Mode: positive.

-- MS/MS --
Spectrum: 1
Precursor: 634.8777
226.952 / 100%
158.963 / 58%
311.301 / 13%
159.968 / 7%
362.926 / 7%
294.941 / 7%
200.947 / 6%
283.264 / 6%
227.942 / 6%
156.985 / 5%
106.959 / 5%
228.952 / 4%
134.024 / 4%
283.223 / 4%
Likely inorganic or metal-containing ion. Estimated probability 0.80. Eluted at 569 s.

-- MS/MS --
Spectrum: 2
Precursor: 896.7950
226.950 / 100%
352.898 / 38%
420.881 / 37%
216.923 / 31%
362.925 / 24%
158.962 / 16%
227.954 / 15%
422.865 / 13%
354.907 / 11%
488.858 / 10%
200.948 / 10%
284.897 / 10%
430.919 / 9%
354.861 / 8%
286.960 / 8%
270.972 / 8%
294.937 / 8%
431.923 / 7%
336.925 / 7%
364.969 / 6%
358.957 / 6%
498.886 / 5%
Reads as salt cluster ion (C12H12O24ClNa14+). Estimated probability 0.66. Eluted at 579 s.

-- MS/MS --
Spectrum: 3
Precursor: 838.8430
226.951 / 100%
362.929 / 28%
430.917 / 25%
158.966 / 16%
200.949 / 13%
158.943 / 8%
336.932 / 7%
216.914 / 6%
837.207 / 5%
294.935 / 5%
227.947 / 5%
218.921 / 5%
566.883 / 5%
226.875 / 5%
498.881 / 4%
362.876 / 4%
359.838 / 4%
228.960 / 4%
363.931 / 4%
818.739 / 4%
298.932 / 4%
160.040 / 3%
Reads as salt cluster ion (C12H8O20F6Na11+). Estimated probability 0.89. Eluted at 558 s.

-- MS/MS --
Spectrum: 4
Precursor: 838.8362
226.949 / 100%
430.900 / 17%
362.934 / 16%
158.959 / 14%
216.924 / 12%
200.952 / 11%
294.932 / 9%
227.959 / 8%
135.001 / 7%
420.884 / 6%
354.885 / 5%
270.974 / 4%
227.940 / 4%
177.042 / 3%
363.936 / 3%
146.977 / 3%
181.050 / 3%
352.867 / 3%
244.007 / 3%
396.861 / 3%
Reads as salt cluster ion (C12H8O20F6Na11+). This scan alone may not settle the call. Estimated probability 0.88. Eluted at 574 s.

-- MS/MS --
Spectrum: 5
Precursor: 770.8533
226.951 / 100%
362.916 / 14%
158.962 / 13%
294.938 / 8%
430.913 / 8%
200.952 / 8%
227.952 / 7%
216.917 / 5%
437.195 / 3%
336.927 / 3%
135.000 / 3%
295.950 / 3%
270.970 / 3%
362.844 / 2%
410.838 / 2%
Reads as salt cluster ion (C11H7O18F6Na10+). Estimated probability 0.90. Eluted at 577 s.

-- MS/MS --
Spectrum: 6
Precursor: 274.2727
274.272 / 100% (C16H36NO2+ (precursor))
256.263 / 29% (C16H34NO+)
106.086 / 7% (C4H12NO2+)
230.236 / 4%
102.090 / 4% (C5H12NO+)
257.261 / 3%
173.017 / 1%
212.240 / 1%
256.209 / 1%
256.184 / 1%
213.233 / 1%
123.119 / 1%
228.231 / 1%
163.009 / 1%
Ion formula C16H36NO2+; adduct and structure open. This scan alone may not settle the call. Estimated probability 0.97. Eluted at 284 s.
Candidates, with the chance of each: Palmitic acid, CCCCCCCCCCCCCCCC(=O)O as [M+NH4]+, p=0.30; Lauryldiethanolamine, CCCCCCCCCCCCN(CCO)CCO as [M+H]+, p=0.05; none of these, p=0.65

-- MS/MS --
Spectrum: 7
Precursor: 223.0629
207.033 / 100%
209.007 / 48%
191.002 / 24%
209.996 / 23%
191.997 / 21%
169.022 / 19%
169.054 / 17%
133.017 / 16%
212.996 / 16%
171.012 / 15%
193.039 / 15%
Likely siloxane background ion. This scan alone may not settle the call. Estimated probability 0.93. Eluted at 281 s.

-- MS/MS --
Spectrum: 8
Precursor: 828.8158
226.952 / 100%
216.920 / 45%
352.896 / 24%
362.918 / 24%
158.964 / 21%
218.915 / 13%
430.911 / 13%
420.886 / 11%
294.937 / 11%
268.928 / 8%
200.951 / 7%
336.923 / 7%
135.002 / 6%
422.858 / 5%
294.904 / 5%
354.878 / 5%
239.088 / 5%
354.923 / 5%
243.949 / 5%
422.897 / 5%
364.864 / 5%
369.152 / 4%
Reads as salt cluster ion (C11H11O22ClNa13+). This scan alone may not settle the call. Estimated probability 0.71. Eluted at 566 s.

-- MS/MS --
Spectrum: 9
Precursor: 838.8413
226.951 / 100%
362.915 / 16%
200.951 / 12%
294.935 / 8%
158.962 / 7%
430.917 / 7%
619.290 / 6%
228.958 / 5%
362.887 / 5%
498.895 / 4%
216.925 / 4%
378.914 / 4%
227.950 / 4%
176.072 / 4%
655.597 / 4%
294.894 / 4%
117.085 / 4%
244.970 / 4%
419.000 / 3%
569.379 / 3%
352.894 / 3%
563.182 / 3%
Reads as salt cluster ion (C12H8O20F6Na11+). This scan alone may not settle the call. Estimated probability 0.88. Eluted at 570 s.

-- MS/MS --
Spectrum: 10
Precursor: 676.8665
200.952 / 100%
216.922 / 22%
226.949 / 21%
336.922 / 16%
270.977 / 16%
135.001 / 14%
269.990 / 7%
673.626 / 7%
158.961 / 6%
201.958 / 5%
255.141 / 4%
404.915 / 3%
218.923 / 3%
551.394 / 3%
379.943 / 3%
Likely inorganic or metal-containing ion. Estimated probability 0.80. Eluted at 578 s.

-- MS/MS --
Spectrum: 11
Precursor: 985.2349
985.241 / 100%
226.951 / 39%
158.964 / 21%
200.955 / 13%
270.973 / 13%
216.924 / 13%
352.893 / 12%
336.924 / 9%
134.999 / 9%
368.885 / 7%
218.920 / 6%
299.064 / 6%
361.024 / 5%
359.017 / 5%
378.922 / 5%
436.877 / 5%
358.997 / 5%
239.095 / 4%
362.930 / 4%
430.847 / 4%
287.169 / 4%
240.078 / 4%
Likely siloxane background ion. This scan alone may not settle the call. Estimated probability 0.93. Eluted at 555 s.

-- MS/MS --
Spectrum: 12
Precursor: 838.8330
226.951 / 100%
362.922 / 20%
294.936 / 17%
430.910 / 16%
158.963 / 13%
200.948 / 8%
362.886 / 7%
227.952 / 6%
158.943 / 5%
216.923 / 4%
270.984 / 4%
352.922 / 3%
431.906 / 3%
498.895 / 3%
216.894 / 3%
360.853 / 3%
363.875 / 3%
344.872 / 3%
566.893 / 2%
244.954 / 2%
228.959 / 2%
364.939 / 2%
Reads as salt cluster ion (C9H8O17F12P2Na7+). Estimated probability 0.76. Eluted at 577 s.

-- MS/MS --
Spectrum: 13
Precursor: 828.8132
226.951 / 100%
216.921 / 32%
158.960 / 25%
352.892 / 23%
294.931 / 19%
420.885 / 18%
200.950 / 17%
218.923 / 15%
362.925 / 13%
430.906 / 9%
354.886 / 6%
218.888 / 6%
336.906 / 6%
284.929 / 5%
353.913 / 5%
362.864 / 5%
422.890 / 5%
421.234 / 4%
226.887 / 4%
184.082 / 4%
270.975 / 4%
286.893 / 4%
Reads as salt cluster ion (C11H11O22ClNa13+). This scan alone may not settle the call. Estimated probability 0.79. Eluted at 580 s.

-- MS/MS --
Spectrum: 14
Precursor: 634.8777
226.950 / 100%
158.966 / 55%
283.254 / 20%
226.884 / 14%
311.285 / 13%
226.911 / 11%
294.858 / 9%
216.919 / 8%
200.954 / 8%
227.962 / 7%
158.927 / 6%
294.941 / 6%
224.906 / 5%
Likely inorganic or metal-containing ion. Estimated probability 0.80. Eluted at 551 s.

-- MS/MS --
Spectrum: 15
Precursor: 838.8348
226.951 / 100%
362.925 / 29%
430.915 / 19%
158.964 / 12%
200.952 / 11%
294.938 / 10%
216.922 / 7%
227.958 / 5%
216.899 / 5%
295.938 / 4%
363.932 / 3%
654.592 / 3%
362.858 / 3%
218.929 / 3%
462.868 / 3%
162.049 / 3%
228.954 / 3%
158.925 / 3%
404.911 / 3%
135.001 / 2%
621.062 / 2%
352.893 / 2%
Reads as salt cluster ion (C12H8O20F6Na11+). Estimated probability 0.89. Eluted at 578 s.

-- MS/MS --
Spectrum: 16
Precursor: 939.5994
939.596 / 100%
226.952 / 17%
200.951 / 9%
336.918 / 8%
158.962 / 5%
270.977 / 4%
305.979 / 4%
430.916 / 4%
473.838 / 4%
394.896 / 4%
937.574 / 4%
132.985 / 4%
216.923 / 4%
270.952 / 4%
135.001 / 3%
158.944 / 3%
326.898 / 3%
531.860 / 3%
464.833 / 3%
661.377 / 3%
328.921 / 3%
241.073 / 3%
Ion formula probably C51H88O13P+. This scan alone may not settle the call. Eluted at 519 s.

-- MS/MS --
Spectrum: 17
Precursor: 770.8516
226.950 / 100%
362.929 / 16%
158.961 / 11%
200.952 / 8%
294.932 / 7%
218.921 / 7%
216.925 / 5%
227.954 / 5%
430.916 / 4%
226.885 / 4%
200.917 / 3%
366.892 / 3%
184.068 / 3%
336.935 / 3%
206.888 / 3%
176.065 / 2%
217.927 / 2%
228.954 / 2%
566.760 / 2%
Reads as salt cluster ion (C11H7O18F6Na10+). Estimated probability 0.90. Eluted at 567 s.

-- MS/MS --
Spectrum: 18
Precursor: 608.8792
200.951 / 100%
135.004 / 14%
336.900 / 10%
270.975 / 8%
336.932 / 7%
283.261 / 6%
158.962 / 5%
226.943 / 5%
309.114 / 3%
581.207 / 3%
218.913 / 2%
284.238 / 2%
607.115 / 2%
Likely inorganic or metal-containing ion. Estimated probability 0.80. Eluted at 561 s.

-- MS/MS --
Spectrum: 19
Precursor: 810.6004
184.072 / 100% (C5H15NO4P+)
200.952 / 19%
226.952 / 13%
146.980 / 11%
336.925 / 9%
216.919 / 6%
158.967 / 4%
626.585 / 4%
750.531 / 3%
185.071 / 3%
605.520 / 3%
174.952 / 3%
135.000 / 2%
751.531 / 2%
750.590 / 2%
751.586 / 2%
628.494 / 2%
158.944 / 2%
Ion formula probably C46H85NO8P+. Estimated probability 0.68. Eluted at 526 s.

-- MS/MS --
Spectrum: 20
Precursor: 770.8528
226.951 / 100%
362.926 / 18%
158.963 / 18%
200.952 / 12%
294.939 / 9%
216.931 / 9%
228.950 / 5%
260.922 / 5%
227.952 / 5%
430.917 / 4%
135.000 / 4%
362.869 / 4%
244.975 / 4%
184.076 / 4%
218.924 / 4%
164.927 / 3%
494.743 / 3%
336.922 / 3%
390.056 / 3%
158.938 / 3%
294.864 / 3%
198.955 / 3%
Reads as salt cluster ion (C11H7O18F6Na10+). Estimated probability 0.90. Eluted at 562 s.

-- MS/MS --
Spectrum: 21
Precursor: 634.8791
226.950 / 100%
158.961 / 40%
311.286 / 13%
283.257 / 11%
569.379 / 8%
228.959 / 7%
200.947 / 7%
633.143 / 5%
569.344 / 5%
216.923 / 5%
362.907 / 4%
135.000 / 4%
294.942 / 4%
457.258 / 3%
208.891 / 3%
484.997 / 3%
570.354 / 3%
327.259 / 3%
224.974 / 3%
Likely inorganic or metal-containing ion. Estimated probability 0.80. Eluted at 565 s.

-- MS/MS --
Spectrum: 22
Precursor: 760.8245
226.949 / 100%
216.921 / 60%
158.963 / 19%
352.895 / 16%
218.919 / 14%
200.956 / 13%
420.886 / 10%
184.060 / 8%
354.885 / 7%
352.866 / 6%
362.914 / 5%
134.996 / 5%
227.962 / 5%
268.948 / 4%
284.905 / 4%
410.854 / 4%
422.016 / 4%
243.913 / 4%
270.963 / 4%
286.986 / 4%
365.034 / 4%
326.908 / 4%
Reads as salt cluster ion (C10H10O20ClNa12+). Estimated probability 0.61. Eluted at 577 s.

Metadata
Instrument: maXis
Method: positive mode LC-MS/MS, maXis
Run type: blank
Project: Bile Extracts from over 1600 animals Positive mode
Tags: Bile Acids, Animals, Bile Salts
